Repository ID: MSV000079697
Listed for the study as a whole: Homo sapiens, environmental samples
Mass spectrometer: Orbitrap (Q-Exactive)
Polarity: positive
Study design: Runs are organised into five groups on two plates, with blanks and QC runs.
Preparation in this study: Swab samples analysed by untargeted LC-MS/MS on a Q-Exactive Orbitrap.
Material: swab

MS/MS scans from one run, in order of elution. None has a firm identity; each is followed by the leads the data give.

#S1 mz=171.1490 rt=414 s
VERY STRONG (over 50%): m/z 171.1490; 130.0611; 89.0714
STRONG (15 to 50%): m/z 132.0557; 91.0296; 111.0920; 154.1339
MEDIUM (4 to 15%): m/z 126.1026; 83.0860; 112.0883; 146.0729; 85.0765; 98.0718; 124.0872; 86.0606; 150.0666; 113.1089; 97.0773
Best ion formula, uncertain: C9H19N2O+. A better scan would help confirm this.

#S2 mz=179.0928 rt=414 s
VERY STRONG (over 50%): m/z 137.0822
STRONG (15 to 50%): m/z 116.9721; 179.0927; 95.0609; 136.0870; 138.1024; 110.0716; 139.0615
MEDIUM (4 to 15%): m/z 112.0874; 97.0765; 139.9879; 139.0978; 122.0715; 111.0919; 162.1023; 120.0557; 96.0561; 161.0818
Ion C8H11N4O+, likely [M+H]+ of C8H10N4O; structure open. Estimated probability 0.83.
Peaks:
  m/z 179.0927 precursor
  m/z 161.0818 C8H9N4+ (H2O lost)
  m/z 139.0615 C5H7N4O+ (C3H4 lost)
  m/z 137.0822 C6H9N4+ (C2H2O lost)
  m/z 136.0870 C7H10N3+ (HNCO lost)
  m/z 122.0715 C6H8N3+ (C2H3NO lost)
  m/z 120.0557 C6H6N3+ (C2H5NO lost)
  m/z 112.0874 C5H10N3+ (C3HNO lost)
  m/z 111.0919 C6H11N2+ (C2N2O lost)
  m/z 110.0716 C5H8N3+ (C3H3NO lost)
  m/z 97.0765 C5H9N2+ (C3H2N2O lost)
  m/z 96.0561 C4H6N3+ (C4H5NO lost)
  m/z 95.0609 C5H7N2+ (C3H4N2O lost)

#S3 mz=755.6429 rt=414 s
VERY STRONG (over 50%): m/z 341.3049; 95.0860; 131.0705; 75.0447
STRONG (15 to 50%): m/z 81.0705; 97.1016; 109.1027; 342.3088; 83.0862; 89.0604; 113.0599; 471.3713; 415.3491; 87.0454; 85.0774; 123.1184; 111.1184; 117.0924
By mass alone: 97.1016 C7H13+, 95.0860 C7H11+, 89.0604 C4H9O2+, 83.0862 C6H11+, 81.0705 C6H9+, 75.0447 C3H7O2+. Formula: undetermined. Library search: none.

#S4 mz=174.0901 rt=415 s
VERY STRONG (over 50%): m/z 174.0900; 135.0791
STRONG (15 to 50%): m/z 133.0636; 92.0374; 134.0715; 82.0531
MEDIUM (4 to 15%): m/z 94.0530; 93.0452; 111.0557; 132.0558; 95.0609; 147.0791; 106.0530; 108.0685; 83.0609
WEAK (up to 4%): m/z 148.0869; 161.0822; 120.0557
Formula: undetermined. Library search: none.

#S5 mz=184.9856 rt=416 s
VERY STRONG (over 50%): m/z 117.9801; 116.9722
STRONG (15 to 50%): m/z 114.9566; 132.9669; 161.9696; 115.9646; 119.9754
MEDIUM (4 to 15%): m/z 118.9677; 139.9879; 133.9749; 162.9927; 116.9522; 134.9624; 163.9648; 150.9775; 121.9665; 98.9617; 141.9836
Likely inorganic or metal-containing ion. Estimated probability 0.80.

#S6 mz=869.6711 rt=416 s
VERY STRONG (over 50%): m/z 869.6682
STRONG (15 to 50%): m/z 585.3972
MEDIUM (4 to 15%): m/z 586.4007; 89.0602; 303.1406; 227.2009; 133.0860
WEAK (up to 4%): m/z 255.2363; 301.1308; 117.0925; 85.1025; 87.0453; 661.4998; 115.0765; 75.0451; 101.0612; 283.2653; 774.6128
Best ion formula, uncertain: C46H94NO13+. What was isolated is the M+1 isotope of that ion.

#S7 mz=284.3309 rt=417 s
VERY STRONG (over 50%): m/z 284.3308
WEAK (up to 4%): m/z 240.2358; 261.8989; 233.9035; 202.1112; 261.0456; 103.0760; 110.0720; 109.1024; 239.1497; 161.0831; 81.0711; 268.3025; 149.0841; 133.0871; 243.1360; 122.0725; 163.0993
Best ion formula, uncertain: C19H42N+. This spectrum alone may not be enough to confirm it.

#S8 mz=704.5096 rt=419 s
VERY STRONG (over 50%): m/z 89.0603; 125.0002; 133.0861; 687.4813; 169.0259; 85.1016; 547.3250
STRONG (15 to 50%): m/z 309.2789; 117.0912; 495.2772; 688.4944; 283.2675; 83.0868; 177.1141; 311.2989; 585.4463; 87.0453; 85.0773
By mass alone: 89.0603 C4H9O2+, 85.1016 C6H13+. Formula: undetermined. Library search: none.

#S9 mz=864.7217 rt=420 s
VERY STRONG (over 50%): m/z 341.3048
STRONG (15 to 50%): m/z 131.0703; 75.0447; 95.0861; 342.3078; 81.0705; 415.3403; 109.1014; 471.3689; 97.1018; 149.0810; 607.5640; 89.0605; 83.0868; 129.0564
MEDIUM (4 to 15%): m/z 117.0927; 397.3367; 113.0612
Best ion formula, uncertain: C50H99NNaO8+. This ion alone may not settle the call. Estimated probability 0.66.
Peaks:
  m/z 415.3403 C24H47O5+
  m/z 397.3367 C27H43NO+•
  m/z 341.3048 C21H41O3+
  m/z 149.0810 C6H13O4+
  m/z 131.0703 C6H11O3+
  m/z 109.1014 C8H13+
  m/z 97.1018 C7H13+
  m/z 95.0861 C7H11+
  m/z 81.0705 C6H9+
  m/z 75.0447 C3H7O2+

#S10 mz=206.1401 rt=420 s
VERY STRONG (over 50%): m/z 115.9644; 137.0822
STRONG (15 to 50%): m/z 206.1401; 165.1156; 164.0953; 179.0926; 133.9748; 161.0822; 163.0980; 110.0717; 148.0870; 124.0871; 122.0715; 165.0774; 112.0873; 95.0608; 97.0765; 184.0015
Best ion formula, uncertain: C10H16N5+. Estimated probability 0.68.
Peaks:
  m/z 206.1401 precursor
  m/z 163.0980 C8H11N4+ (C2H5N lost)
  m/z 161.0822 C8H9N4+ (C2H7N lost)
  m/z 148.0870 C8H10N3+ (C2H6N2 lost)
  m/z 137.0822 C6H9N4+ (C4H7N lost)
  m/z 124.0871 C6H10N3+ (C4H6N2 lost)
  m/z 122.0715 C6H8N3+ (C4H8N2 lost)
  m/z 112.0873 C5H10N3+ (C5H6N2 lost)
  m/z 110.0717 C5H8N3+ (C5H8N2 lost)
  m/z 97.0765 C5H9N2+
  m/z 95.0608 C5H7N2+

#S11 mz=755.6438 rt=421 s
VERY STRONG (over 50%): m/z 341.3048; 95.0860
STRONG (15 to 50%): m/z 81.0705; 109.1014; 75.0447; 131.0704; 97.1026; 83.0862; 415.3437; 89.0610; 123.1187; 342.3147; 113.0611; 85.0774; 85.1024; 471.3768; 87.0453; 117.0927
By mass alone: 109.1014 C8H13+, 95.0860 C7H11+, 83.0862 C6H11+, 81.0705 C6H9+, 75.0447 C3H7O2+. Formula: undetermined. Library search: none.

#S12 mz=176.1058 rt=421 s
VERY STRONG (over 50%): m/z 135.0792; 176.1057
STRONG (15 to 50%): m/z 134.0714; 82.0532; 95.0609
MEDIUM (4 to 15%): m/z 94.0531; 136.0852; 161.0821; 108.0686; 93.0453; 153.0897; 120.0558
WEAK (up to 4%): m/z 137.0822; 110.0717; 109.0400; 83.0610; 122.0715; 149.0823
Best ion formula, uncertain: C11H14NO+. A better scan would help confirm this.

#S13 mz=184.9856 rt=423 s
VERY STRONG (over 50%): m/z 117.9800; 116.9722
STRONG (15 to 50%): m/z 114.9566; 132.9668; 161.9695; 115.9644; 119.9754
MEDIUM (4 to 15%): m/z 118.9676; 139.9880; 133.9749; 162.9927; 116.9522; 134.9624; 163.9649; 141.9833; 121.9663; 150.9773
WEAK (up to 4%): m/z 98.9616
Likely inorganic or metal-containing ion. Estimated probability 0.80.

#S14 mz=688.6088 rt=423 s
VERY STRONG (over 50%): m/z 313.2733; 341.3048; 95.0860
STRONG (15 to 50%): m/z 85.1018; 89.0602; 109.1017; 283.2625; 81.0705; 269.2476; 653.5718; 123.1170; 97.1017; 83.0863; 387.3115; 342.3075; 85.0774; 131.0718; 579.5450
[M+NH4]+ of C40H78O7; a weak lead is CCCCCCCCCCCCCCCCCC(=O)OCC(CO)OC(CO)COC(=O)CCCCCCCCCCCCCCC or something close to it. Estimated probability 0.50.
Chance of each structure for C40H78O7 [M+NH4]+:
  CCCCCCCCCCCCCCCCCC(=O)OCC(O)COCC(O)COC(=O)CCCCCCCCCCCCCCC (in silico) 6%
  CCCCCCCCCCCCCCCCCC(=O)OCC(COC(=O)CCCCCCCCCCCCCCC)OCC(O)CO 6%
  CCCCCCCCCCCCCCCCCC(=O)OCC(CO)OC(CO)COC(=O)CCCCCCCCCCCCCCC 5%
  CCCCCCCCCCCCCCCCCC(=O)OCC(COCC(O)CO)OC(=O)CCCCCCCCCCCCCCC (in silico) 3%
  not listed 80%
Peaks:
  m/z 653.5718 C40H77O6+ (H2O + NH3 lost)
  m/z 387.3115 C22H43O5+
  m/z 341.3048 C21H41O3+
  m/z 313.2733 C19H37O3+
  m/z 283.2625 C18H35O2+
  m/z 269.2476 C17H33O2+
  m/z 123.1170 C9H15+
  m/z 109.1017 C8H13+
  m/z 97.1017 C7H13+
  m/z 95.0860 C7H11+
  m/z 85.1018 C6H13+
  m/z 83.0863 C6H11+
  m/z 81.0705 C6H9+

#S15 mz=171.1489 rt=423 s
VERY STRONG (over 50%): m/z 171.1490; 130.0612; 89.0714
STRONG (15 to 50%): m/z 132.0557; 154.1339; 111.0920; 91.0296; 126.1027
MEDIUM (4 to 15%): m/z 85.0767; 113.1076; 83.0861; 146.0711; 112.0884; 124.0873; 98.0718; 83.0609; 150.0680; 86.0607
Best ion formula, uncertain: C9H19N2O+. A better scan would help confirm this.

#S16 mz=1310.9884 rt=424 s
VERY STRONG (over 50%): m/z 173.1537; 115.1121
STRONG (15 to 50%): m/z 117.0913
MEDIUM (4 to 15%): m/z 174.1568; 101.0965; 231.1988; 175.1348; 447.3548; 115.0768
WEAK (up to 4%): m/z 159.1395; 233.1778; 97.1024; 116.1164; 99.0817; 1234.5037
By mass alone: 115.1121 C7H15O+, 101.0965 C6H13O+. Formula: undetermined. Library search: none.

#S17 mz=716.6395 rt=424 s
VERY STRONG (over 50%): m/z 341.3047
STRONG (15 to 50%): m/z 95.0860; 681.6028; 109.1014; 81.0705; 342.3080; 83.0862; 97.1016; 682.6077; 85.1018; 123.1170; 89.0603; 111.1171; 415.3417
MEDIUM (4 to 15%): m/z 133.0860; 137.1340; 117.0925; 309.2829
Best ion formula, uncertain: C42H86NO7+.
Peaks:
  m/z 681.6028 C42H81O6+ (H2O + NH3 lost)
  m/z 415.3417 C24H47O5+
  m/z 341.3047 C21H41O3+
  m/z 123.1170 C9H15+
  m/z 111.1171 C8H15+
  m/z 109.1014 C8H13+
  m/z 97.1016 C7H13+
  m/z 95.0860 C7H11+
  m/z 85.1018 C6H13+
  m/z 83.0862 C6H11+
  m/z 81.0705 C6H9+

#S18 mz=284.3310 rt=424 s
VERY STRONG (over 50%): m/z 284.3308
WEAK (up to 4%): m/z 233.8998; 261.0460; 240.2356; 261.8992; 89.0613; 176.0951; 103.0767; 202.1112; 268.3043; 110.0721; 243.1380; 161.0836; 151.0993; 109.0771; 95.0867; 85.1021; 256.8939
By mass alone: 85.1021 C6H13+. Formula: undetermined. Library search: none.

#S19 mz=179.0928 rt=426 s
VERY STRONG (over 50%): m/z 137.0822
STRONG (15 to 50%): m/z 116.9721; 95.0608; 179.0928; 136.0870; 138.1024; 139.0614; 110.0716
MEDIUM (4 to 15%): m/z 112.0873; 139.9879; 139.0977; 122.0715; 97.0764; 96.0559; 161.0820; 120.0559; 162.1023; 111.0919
Ion C8H11N4O+, likely [M+H]+ of C8H10N4O; structure open. Estimated probability 0.83.
Peaks:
  m/z 179.0928 precursor
  m/z 161.0820 C8H9N4+ (H2O lost)
  m/z 139.0614 C5H7N4O+ (C3H4 lost)
  m/z 137.0822 C6H9N4+ (C2H2O lost)
  m/z 136.0870 C7H10N3+ (HNCO lost)
  m/z 122.0715 C6H8N3+ (C2H3NO lost)
  m/z 120.0559 C6H6N3+ (C2H5NO lost)
  m/z 112.0873 C5H10N3+ (C3HNO lost)
  m/z 111.0919 C6H11N2+ (C2N2O lost)
  m/z 110.0716 C5H8N3+ (C3H3NO lost)
  m/z 97.0764 C5H9N2+ (C3H2N2O lost)
  m/z 96.0559 C4H6N3+ (C4H5NO lost)
  m/z 95.0608 C5H7N2+ (C3H4N2O lost)

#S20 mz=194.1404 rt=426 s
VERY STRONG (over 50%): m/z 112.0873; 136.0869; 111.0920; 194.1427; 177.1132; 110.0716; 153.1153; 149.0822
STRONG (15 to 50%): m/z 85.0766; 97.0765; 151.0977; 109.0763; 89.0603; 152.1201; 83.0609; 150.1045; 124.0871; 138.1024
Precursor loses C2H7N to 149.0822. Tentative formulas, best first: C9H16N5+ (score 0.82, explains 78%). If right, neutral C9H15N5, [M+H]+. Assuming C9H16N5+: fragments: 151.0977 C7H11N4+, 149.0822 C7H9N4+, 138.1024 C7H12N3+, 136.0869 C7H10N3+, 124.0871 C6H10N3+, 112.0873 C5H10N3+, 111.0920 C6H11N2+, 110.0716 C5H8N3+, 109.0763 C6H9N2+, 97.0765 C5H9N2+, 85.0766 C4H9N2+, 83.0609 C4H7N2+. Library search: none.

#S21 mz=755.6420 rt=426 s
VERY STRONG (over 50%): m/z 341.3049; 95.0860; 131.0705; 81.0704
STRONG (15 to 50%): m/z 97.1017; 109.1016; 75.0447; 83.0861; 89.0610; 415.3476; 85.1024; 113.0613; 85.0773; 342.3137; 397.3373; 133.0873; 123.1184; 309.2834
By mass alone: 109.1016 C8H13+, 97.1017 C7H13+, 95.0860 C7H11+, 83.0861 C6H11+, 81.0704 C6H9+, 75.0447 C3H7O2+. Formula: undetermined. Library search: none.

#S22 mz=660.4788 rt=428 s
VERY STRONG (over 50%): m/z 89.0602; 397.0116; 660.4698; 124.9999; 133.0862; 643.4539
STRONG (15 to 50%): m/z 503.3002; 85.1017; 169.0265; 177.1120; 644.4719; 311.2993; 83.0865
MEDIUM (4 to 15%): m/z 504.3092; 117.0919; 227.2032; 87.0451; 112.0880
Precursor loses NH3 to 643.4539. By mass alone: 117.0919 C6H13O2+, 89.0602 C4H9O2+, 87.0451 C4H7O2+, 85.1017 C6H13+, 83.0865 C6H11+. Formula: undetermined. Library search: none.

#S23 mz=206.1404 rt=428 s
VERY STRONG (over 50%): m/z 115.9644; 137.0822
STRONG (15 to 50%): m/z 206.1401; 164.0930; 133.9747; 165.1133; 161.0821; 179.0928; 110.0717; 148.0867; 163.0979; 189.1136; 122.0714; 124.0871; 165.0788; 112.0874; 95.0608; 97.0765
Best ion formula, uncertain: C10H16N5+. Estimated probability 0.68.
Peaks:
  m/z 206.1401 precursor
  m/z 189.1136 C10H13N4+ (NH3 lost)
  m/z 165.1133 C8H13N4+ (C2H3N lost)
  m/z 164.0930 C7H10N5+ (C3H6 lost)
  m/z 163.0979 C8H11N4+ (C2H5N lost)
  m/z 161.0821 C8H9N4+ (C2H7N lost)
  m/z 148.0867 C8H10N3+ (C2H6N2 lost)
  m/z 137.0822 C6H9N4+ (C4H7N lost)
  m/z 124.0871 C6H10N3+ (C4H6N2 lost)
  m/z 122.0714 C6H8N3+ (C4H8N2 lost)
  m/z 112.0874 C5H10N3+ (C5H6N2 lost)
  m/z 110.0717 C5H8N3+ (C5H8N2 lost)
  m/z 97.0765 C5H9N2+
  m/z 95.0608 C5H7N2+

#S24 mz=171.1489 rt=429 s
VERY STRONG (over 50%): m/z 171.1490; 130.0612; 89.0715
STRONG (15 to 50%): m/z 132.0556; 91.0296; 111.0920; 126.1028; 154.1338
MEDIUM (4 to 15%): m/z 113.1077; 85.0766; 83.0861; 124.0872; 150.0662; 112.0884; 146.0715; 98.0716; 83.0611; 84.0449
Best ion formula, uncertain: C9H19N2O+. A better scan would help confirm this.

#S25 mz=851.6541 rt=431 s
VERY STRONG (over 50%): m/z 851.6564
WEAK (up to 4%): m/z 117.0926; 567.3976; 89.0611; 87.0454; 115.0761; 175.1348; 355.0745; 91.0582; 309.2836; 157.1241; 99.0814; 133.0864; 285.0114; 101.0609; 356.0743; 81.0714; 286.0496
By mass alone: 115.0761 C6H11O2+, 99.0814 C6H11O+. Formula: undetermined. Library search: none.
